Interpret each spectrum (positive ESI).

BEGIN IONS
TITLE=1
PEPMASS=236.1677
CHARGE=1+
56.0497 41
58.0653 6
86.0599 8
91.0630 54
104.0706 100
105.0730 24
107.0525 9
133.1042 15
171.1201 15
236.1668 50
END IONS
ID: Formula candidates: C11H26NO2S+ (100% of fragment height). If right, neutral C11H25NO2S, [M+H]+. If C11H26NO2S+: peaks explained: 171.1201 C10H19S+, 133.1042 C7H17S+, 107.0525 C4H11OS+, 104.0706 C4H10NO2+, 86.0599 C4H8NO+, 58.0653 C3H8N+, 56.0497 C3H6N+. RT 4.7 min.

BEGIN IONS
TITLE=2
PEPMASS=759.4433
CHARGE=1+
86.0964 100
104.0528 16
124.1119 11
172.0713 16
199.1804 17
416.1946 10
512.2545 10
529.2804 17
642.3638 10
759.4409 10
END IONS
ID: Low-mass fragments fit 172.0713 C6H10N3O3+, 124.1119 C8H14N+, 86.0964 C5H12N+. Commonly read as 86.0964 (leucine or isoleucine immonium), though other structures fit. RT 4.7 min.

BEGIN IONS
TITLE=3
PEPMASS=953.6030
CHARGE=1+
70.0651 48 C4H8N+
86.0963 100 C5H12N+
169.1336 15 C9H17N2O+
187.1448 23 C9H19N2O2+
197.1283 14 C10H17N2O2+
199.1809 18 C11H23N2O+
215.1393 21 C10H19N2O3+
329.1810 19
512.3442 30
625.4265 15
END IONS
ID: Best ion formula, uncertain: C50H81N8O10+. This ion alone may not settle the call. RT 4.8 min.

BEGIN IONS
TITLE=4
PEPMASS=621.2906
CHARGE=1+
136.0756 55 C8H10NO+
148.0758 41 C9H10NO+
164.0704 93 C9H10NO2+
166.0860 76 C9H12NO2+
279.1123 50 C17H15N2O2+
311.1388 100 C18H19N2O3+
339.1332 38 C19H19N2O4+
436.2228 90 C25H30N3O4+ (loss of C8H11NO4)
452.2184 45 C25H30N3O5+ (loss of C8H11NO3)
603.2824 75 C33H39N4O7+ (loss of H2O)
END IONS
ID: Likely formula C33H40N4O8 ([M+H]+, ion C33H41N4O8+). RT 4.8 min.

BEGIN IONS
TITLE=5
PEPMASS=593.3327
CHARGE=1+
136.0756 12 C8H10NO+
164.0704 12 C9H10NO2+
211.1230 15 C14H15N2+
225.1385 11 C15H17N2+
271.1437 9 C16H19N2O2+
285.1595 36 C17H21N2O2+
343.1646 51 C19H23N2O4+
344.1724 86 C19H24N2O4+•
468.2489 16 C26H34N3O5+ (loss of C7H11NO)
593.3327 100 precursor
END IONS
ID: Likely formula C33H44N4O6 ([M+H]+, ion C33H45N4O6+). Class: Tetrapyrroles and derivatives. RT 4.8 min.
Possible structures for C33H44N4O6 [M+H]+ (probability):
CCC1=C(C)C(CC2=NC(=Cc3[nH]c(CC4NC(=O)C(C)C4CC)c(C)c3CCC(=O)O)C(CCC(=O)O)=C2C)NC1=O (in silico), p=0.17
other, p=0.83

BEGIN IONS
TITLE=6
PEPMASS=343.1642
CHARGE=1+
91.0628 10
136.0755 35 C8H10NO+
164.0706 29 C9H10NO2+ (loss of C10H13NO2)
210.1148 5 C14H14N2+•
211.1225 21 C14H15N2+ (loss of C5H8O4)
224.1307 7 C15H16N2+•
225.1384 16 C15H17N2+ (loss of C4H6O4)
239.1541 7 C16H19N2+ (loss of C3H4O4)
283.1443 5 C17H19N2O2+ (loss of C2H4O2)
343.1646 100 precursor
END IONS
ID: Best ion formula, uncertain: C19H23N2O4+. May be an in-source fragment. RT 4.8 min.

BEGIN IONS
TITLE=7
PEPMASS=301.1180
58.0653 100 C3H8N+
59.0687 6
140.1433 19
141.1467 4
209.1508 4
227.1177 4 C14H15N2O+ (loss of C2H2O3)
241.0968 9 C14H13N2O2+ (loss of C2H4O2)
255.1123 14 C15H15N2O2+ (loss of CH2O2)
283.1075 13 C16H15N2O3+ (loss of H2O)
301.1185 4 precursor
END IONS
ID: Likely formula C16H16N2O4 ([M+H]+, ion C16H17N2O4+). This scan alone may not settle the call. RT 4.8 min.

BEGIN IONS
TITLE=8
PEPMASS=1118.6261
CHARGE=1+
70.0651 80 C4H8N+
72.0808 41 C4H10N+
86.0964 100 C5H12N+
125.0708 24 C6H9N2O+
136.0757 29 C8H10NO+
159.0922 25 C10H11N2+
199.1804 28 C11H23N2O+
227.1750 31 C12H23N2O2+
531.2565 67
694.3184 12
END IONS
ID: Likely formula C56H83N11O13 ([M+H]+, ion C56H84N11O13+). Class: Polypeptides. RT 4.8 min.
Possible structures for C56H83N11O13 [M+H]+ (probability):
CC(C)CC(N)C(=O)NC(CC(C)C)C(=O)NC(C(=O)NC(C(=O)NC(Cc1ccc(O)cc1)C(=O)N1CCCC1C(=O)NC(Cc1c[nH]c2ccccc12)C(=O)NC(C(=O)NC(CCC(N)=O)C(=O)O)C(C)O)C(C)C)C(C)C (in silico), p=0.16
other, p=0.84

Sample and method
Sample origin: Mus musculus
Acquired on: Q Exactive
Preparation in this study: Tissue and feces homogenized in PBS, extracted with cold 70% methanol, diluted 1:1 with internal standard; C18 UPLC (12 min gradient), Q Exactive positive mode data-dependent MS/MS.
Genotype: heterozygous Baat knockout
Material: feces
Extract: 70% methanol
Project: BAAT knockout mouse metabolome
Keywords: Mouse, bile acid, BAAT
Repository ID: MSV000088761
